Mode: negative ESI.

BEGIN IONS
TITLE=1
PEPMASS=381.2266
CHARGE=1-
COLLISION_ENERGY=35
92.119 4
105.090 3
122.014 3
165.978 3
172.920 3
176.900 4
186.928 4
226.941 3
244.886 5
248.202 3
309.834 3
311.149 65 C16H23O6-
366.050 3
381.227 100 C21H33O6- (precursor)
END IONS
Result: Tentative composition C21H33O6-. This ion alone may not settle the call. tR 216 s.

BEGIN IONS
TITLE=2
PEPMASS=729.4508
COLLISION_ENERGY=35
86.912 2
91.022 24
93.001 3
112.986 7 C2H2NaO4-
149.010 22 C4H5O6-
165.041 100 C5H9O6-
223.029 30
233.116 4
239.060 18
281.249 12 C18H33O2-
293.212 3
297.047 5
311.223 12 C18H31O4-
313.079 5
321.242 2
349.237 6
615.462 20
661.466 4
683.453 3
685.897 3
END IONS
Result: Tentative composition C40H66NaO10-. This ion alone may not settle the call. The spectrum may be mixed. tR 217 s.

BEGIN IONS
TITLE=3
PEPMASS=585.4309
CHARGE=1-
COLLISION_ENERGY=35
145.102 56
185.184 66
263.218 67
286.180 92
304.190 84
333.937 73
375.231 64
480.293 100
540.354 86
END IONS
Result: Composition C34H62ClO5-; not identified further. This ion alone may not settle the call. Some main peaks are unassigned, so the spectrum may be mixed. tR 220 s.

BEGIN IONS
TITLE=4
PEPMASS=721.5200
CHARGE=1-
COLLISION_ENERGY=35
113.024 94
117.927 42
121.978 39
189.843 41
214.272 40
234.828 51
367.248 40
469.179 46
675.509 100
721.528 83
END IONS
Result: Tentative composition C42H73O9-. A better scan would help confirm this. tR 220 s.

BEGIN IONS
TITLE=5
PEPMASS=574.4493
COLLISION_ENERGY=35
89.034 1
117.052 1
120.907 1
122.005 1 C6H4NS-
196.931 1
299.114 1
333.208 3 C17H33O4S-
350.234 1 C17H36NO4S-
425.300 1
574.449 100 C32H64NO5S- (precursor)
END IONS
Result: Tentative composition C32H64NO5S-. tR 225 s.
Candidates for C32H65NO5S [M-H]-, with the chance of each: 0.23 Sulfobacin B, CC(C)CCCCCCCCCCCC(=O)NC(CS(=O)(=O)O)C(O)CCCCCCCCCCCC(C)C; 0.77 other

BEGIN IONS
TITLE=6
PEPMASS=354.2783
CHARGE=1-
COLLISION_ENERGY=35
78.946 1
83.974 1
116.050 2 C8H6N-
122.071 1
143.037 1
157.052 1
170.060 1 C11H8NO-
249.981 1
287.768 1
354.278 100 C24H36NO- (precursor)
END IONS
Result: Ion C24H36NO-, likely [M-H]- of C24H37NO; structure open. A better scan would help confirm this. tR 227 s.

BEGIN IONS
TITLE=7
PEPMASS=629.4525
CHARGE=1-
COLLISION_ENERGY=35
100.070 8
118.909 8
157.168 7
219.800 9
281.247 51 C18H33O2-
311.221 77 C18H31O4-
317.204 8 C21H30Cl-
538.004 9
593.477 100 C36H65O6-
END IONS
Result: Tentative composition C36H66ClO6-. tR 227 s.

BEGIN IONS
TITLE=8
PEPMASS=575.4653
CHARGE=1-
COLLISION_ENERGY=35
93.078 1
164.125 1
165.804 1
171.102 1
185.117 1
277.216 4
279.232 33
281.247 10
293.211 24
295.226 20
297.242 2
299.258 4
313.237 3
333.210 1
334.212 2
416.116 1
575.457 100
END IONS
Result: Ranked ion formulas (unconfirmed): C36H63O5- (score 0.80, explains 85%). Top candidate: [M-H]- of C36H64O5. Assuming C36H63O5-: fragment formulas: 313.237 C18H33O4-, 299.258 C18H35O3-, 297.242 C18H33O3-, 295.226 C18H31O3-, 293.211 C18H29O3-, 281.247 C18H33O2-, 279.232 C18H31O2-, 277.216 C18H29O2-. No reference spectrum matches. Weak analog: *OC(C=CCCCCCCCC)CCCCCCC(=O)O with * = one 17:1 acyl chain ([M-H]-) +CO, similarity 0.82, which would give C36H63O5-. tR 228 s.

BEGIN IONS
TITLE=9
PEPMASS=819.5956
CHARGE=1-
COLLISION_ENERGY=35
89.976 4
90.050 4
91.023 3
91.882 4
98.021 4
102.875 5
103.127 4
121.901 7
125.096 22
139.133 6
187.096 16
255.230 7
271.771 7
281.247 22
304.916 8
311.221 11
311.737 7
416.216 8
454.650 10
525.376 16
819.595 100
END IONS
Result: Tentative composition C48H81O10-. tR 229 s.

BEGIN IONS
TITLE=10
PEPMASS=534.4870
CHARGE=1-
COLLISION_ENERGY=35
196.907 3
283.977 4
298.274 14 C18H36NO2-
488.376 5
534.487 100 C34H64NO3- (precursor)
END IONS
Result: Tentative composition C34H64NO3-. A better scan would help confirm this. tR 230 s.

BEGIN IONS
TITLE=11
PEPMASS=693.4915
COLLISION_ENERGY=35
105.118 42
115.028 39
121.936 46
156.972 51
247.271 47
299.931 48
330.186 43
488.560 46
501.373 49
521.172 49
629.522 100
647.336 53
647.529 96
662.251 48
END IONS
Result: Tentative composition C38H68F3O7-. This ion alone may not settle the call. Some main peaks are unassigned, so the spectrum may be mixed. tR 231 s.

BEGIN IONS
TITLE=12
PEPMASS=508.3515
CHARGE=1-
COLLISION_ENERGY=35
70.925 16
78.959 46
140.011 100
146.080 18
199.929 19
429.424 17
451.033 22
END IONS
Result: Ranked ion formulas (unconfirmed): C29H51NO4P- (score 0.57, explains 55%). Top candidate: [M-H]- of C29H52NO4P. Assuming C29H51NO4P-: peaks explained: 140.011 C2H7NO4P-, 78.959 O3P-. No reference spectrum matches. tR 233 s.

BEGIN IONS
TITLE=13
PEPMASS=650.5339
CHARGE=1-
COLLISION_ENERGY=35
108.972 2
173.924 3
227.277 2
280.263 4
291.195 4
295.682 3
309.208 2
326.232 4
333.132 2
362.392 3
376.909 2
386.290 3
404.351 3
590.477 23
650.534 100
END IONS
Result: Ranked ion formulas (unconfirmed): C39H72NO6- (score 0.67, explains 71%). Top candidate: [M-H]- of C39H73NO6. Assuming C39H72NO6-: main product ions: 590.477 C36H64NO5-, 404.351 C26H46NO2-, 386.290 C21H40NO5-, 326.232 C18H32NO4-, 309.208 C18H29O4-, 291.195 C18H27O3-, 280.263 C18H34NO-. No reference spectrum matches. tR 235 s.

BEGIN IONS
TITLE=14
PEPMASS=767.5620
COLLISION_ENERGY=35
86.059 5
91.032 6
92.109 5
96.974 6
103.943 5
122.834 8
125.096 19 C8H13O-
186.123 12
243.907 9
255.231 14 C16H31O2-
267.195 21 C16H27O3-
305.159 11 C14H25O7-
434.372 30
452.384 25
482.394 12
499.361 16 C28H51O7-
516.252 10
568.419 10
572.515 10
677.519 100
759.919 9
END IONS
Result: Tentative composition C44H79O10-. The spectrum may be mixed. tR 247 s.

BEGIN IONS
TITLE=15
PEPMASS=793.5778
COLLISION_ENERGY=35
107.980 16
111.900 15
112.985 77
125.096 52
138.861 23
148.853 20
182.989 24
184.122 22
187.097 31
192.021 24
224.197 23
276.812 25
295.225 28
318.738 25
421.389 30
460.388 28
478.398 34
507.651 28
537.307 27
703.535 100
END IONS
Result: Composition C46H81O10-; not identified further. A better scan would help confirm this. Some main peaks are unassigned, so the spectrum may be mixed. tR 248 s.

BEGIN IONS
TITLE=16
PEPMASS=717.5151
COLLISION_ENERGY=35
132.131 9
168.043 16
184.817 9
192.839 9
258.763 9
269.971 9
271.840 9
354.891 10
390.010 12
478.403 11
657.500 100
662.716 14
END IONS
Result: Composition C38H74N2O8P-; not identified further. A better scan would help confirm this. The spectrum may be mixed. tR 261 s.

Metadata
Acquired on: Obitrap ID-X Tribrid
Run type: pooled QC
Method: HILIC, negative ESI, metabolomics
This injection: material: Bone
Data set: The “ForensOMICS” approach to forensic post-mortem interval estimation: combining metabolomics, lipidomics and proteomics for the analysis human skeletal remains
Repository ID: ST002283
